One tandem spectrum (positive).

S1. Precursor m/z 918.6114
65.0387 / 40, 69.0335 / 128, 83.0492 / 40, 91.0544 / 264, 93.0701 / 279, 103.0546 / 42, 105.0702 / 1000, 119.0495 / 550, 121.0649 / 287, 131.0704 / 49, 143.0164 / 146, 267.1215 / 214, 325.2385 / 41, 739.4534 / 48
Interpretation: Small ions: 121.0649 C8H9O+, 105.0702 C8H9+, 93.0701 C7H9+, 91.0544 C7H7+, 69.0335 C4H5O+. Formula: undetermined. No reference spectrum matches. Eluted at 221 s.

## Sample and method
Organism: Homo sapiens
Mass spectrometer: Q Exactive
Study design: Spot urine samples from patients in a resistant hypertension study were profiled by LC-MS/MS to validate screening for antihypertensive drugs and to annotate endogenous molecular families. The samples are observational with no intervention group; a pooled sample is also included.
Sample: clinical group: resistant hypertension patients; method: pHILIC, Q Exactive, positive mode MS/MS; extract: chloroform/methanol/water (1:3:1); material: urine; smoking: NonSmoker
Data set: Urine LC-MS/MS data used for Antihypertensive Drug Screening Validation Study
